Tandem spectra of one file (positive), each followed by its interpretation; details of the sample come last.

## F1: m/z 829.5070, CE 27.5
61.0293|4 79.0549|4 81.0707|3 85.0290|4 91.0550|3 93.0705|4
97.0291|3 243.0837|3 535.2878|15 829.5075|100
Fragments with one fitting formula: 93.0705 C7H9+.

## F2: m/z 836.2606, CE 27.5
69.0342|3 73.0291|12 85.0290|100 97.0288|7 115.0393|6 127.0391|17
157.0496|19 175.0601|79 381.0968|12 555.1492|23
Fragments with one fitting formula: 157.0496 C7H9O4+, 127.0391 C6H7O3+, 115.0393 C5H7O3+, 97.0288 C5H5O2+, 85.0290 C4H5O2+.

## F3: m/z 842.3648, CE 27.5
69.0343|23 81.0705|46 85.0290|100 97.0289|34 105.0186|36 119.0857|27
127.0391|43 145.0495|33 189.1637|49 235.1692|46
Fragments with one fitting formula: 145.0495 C6H9O4+, 127.0391 C6H7O3+, 119.0857 C9H11+, 105.0186 C3H5O4+, 97.0289 C5H5O2+, 85.0290 C4H5O2+.

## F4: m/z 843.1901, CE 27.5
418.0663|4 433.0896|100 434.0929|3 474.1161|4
Ion formula probably C44H36NaO16+. Confidence 0.52.
Peak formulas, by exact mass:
- 433.0896: C22H18NaO8+

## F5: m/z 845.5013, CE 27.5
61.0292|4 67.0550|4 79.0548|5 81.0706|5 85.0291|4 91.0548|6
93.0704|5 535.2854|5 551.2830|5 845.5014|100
Fragments with one fitting formula: 93.0704 C7H9+, 91.0548 C7H7+, 79.0548 C6H7+.

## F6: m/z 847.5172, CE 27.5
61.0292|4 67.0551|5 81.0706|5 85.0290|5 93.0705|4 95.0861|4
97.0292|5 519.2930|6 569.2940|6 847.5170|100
C45H76NaO13+; most likely C45H76O13 as [M+Na]+. No structure assigned. Confidence 0.76.
Peak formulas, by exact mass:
- 847.5170: C45H76NaO13+ precursor
- 569.2940: C27H46NaO11+
- 519.2930: C27H44NaO8+
- 97.0292: C5H5O2+
- 95.0861: C7H11+
- 93.0705: C7H9+
- 85.0290: C4H5O2+
- 81.0706: C6H9+
- 67.0551: C5H7+
- 61.0292: C2H5O2+

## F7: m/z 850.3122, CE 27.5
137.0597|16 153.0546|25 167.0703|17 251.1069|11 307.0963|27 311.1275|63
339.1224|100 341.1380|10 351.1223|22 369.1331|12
C40H52NO19+; most likely C40H48O19 as [M+NH4]+. No structure assigned. Confidence 0.89.
Peak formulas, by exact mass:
- 369.1331: C21H21O6+
- 351.1223: C21H19O5+
- 341.1380: C20H21O5+
- 339.1224: C20H19O5+
- 311.1275: C19H19O4+
- 307.0963: C19H15O4+
- 251.1069: C17H15O2+
- 167.0703: C9H11O3+
- 153.0546: C8H9O3+
- 137.0597: C8H9O2+

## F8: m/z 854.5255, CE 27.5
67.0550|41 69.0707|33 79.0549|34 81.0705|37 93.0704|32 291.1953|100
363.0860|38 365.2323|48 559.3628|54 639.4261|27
Fragments with one fitting formula: 93.0704 C7H9+.

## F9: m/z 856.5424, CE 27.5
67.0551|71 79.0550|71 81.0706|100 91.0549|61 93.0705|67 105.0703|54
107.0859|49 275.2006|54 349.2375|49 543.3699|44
Fragments with one fitting formula: 107.0859 C8H11+, 105.0703 C8H9+.

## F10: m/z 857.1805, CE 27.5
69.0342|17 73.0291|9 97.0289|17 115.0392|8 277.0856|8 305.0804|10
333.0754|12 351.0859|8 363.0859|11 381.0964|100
Ion formula probably C36H41O22S+. Class: Lignan glycosides. Confidence 0.76.
Peak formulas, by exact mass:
- 381.0964: C21H17O7+
- 363.0859: C21H15O6+
- 351.0859: C20H15O6+
- 333.0754: C20H13O5+
- 305.0804: C19H13O4+
- 277.0856: C18H13O3+
- 115.0392: C5H7O3+
- 97.0289: C5H5O2+
- 73.0291: C3H5O2+
- 69.0342: C4H5O+

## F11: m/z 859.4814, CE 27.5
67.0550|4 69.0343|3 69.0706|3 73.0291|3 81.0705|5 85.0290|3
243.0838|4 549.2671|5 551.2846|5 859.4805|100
Ion formula probably C45H72NaO14+. Confidence 0.65.
Peak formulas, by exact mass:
- 859.4805: C45H72NaO14+ precursor
- 549.2671: C27H42NaO10+
- 243.0838: C9H16NaO6+
- 85.0290: C4H5O2+
- 81.0705: C6H9+
- 73.0291: C3H5O2+
- 69.0706: C5H9+
- 69.0343: C4H5O+
- 67.0550: C5H7+

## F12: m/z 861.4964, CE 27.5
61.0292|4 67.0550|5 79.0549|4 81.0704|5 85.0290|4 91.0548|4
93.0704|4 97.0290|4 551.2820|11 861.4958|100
Fragments with one fitting formula: 97.0290 C5H5O2+, 93.0704 C7H9+, 91.0548 C7H7+, 85.0290 C4H5O2+, 81.0704 C6H9+.

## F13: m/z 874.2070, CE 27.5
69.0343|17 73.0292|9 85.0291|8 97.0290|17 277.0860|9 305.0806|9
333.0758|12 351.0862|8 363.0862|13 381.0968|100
Ion formula probably C36H44NO22S+. Class: Lignan glycosides. Confidence 0.57.
Peak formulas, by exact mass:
- 381.0968: C21H17O7+
- 363.0862: C21H15O6+
- 351.0862: C20H15O6+
- 333.0758: C20H13O5+
- 305.0806: C19H13O4+
- 277.0860: C18H13O3+
- 97.0290: C5H5O2+
- 85.0291: C4H5O2+
- 73.0292: C3H5O2+
- 69.0343: C4H5O+

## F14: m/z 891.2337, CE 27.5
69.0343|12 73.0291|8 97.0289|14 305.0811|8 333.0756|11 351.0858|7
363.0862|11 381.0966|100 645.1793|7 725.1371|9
Fragments with one fitting formula: 97.0289 C5H5O2+.

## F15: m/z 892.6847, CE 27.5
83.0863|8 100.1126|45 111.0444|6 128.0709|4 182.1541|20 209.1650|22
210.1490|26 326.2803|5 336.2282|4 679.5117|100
Fragments with one fitting formula: 111.0444 C6H7O2+, 100.1126 C6H14N+.

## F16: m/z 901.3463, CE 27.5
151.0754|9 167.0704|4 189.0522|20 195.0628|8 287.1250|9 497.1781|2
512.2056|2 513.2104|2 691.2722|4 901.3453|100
Fragments with one fitting formula: 167.0704 C9H11O3+.

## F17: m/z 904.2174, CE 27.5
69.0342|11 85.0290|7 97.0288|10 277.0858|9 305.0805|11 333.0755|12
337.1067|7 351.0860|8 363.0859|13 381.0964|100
Fragments with one fitting formula: 97.0288 C5H5O2+, 85.0290 C4H5O2+.

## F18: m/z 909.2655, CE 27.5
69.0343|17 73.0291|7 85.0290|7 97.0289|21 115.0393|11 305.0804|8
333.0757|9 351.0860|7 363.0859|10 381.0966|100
Ion formula probably C41H49O23+. Class: Lignan glycosides. Confidence 0.83.
Peak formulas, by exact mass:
- 381.0966: C21H17O7+
- 363.0859: C21H15O6+
- 351.0860: C20H15O6+
- 333.0757: C20H13O5+
- 305.0804: C19H13O4+
- 115.0393: C5H7O3+
- 97.0289: C5H5O2+
- 85.0290: C4H5O2+
- 73.0291: C3H5O2+
- 69.0343: C4H5O+

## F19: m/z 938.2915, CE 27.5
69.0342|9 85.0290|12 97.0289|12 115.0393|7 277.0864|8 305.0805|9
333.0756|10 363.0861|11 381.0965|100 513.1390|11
C42H52NO23+; most likely C42H48O23 as [M+NH4]+. No structure assigned. Confidence 0.75.
Chance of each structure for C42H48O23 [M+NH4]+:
- 0.14 COc1cc2c(OC3OC(COC4OCC(O)C(O)C4O)C(OC(C)=O)C(OC4OC(CO)C(O)C(O)C4O)C3OC(C)=O)c3c(c(-c4ccc5c(c4)OCO5)c2cc1OC)C(=O)OC3
- 0.86 none of these
Peak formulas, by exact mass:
- 513.1390: C26H25O11+
- 381.0965: C21H17O7+
- 363.0861: C21H15O6+
- 333.0756: C20H13O5+
- 305.0805: C19H13O4+
- 277.0864: C18H13O3+
- 115.0393: C5H7O3+
- 97.0289: C5H5O2+
- 85.0290: C4H5O2+
- 69.0342: C4H5O+

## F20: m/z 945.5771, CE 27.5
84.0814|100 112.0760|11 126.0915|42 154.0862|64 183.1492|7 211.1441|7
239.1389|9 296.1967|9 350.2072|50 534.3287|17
Fragments with one fitting formula: 154.0862 C8H12NO2+, 126.0915 C7H12NO+, 112.0760 C6H10NO+.

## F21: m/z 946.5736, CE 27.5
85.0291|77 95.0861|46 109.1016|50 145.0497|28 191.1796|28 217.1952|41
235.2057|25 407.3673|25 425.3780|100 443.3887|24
Ion formula probably C48H84NO17+. Confidence 0.81.
Peak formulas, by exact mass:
- 443.3887: C30H51O2+
- 425.3780: C30H49O+
- 407.3673: C30H47+
- 235.2057: C16H27O+
- 217.1952: C16H25+
- 191.1796: C14H23+
- 145.0497: C6H9O4+
- 109.1016: C8H13+
- 95.0861: C7H11+
- 85.0291: C4H5O2+

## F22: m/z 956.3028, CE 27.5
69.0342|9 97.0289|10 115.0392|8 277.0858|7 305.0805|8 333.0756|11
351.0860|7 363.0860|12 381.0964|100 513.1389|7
Fragments with one fitting formula: 115.0392 C5H7O3+, 97.0289 C5H5O2+.

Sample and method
Study organism: Rostellularia procumbens
MS platform: Q Exactive
Project: Reference metabolome of Rostellularia procumbens, several tissues, redundant spectra removed
